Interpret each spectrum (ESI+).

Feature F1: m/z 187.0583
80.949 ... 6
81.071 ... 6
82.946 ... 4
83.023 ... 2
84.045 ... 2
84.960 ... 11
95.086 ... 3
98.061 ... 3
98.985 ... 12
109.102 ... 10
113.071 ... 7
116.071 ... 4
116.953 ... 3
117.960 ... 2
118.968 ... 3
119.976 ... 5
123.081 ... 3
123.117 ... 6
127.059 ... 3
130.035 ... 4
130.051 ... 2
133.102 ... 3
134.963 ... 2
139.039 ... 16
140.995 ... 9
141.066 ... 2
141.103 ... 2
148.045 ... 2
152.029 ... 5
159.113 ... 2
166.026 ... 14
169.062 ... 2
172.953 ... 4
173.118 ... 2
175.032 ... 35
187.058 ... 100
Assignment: Likely inorganic or metal-containing ion. This scan alone may not settle the call. (p = 0.78). It comes off at 0.3 min.

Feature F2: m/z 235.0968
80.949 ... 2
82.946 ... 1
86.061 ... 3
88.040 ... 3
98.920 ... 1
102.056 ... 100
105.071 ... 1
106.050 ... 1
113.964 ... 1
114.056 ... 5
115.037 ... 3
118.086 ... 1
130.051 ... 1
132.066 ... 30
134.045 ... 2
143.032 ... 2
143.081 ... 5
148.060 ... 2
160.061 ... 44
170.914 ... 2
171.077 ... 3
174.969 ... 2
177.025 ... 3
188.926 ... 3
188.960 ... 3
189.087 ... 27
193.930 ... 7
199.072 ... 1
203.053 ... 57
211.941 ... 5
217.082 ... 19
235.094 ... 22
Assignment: Tentative composition C13H15O4+. This spectrum alone may not be enough to confirm it. Some main peaks are unassigned, so the spectrum may be mixed. It comes off at 0.3 min.

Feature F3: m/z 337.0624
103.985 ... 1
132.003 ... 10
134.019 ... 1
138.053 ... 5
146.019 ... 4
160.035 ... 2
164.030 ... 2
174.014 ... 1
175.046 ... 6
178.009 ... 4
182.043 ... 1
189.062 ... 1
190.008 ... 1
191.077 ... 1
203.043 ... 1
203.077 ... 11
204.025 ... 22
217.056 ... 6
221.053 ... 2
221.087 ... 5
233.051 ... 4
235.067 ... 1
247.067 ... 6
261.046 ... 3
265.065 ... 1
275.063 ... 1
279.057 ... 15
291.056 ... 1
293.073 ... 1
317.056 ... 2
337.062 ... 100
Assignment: Ranked ion formulas (unconfirmed): C16H14N2NaO3S+, score 0.10. It comes off at 0.3 min.

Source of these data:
Source: Mus musculus
MS platform: Q Exactive
Preparation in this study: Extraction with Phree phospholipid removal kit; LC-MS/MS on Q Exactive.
Study design: Non-targeted metabolomics of mouse fecal and plasma samples from a prebiotic (inulin) feeding study.
Sample metadata: material: plasma; treatment: inulin prebiotic; extract: Phree phospholipid removal kit
Project: Plasma and Fecal Samples
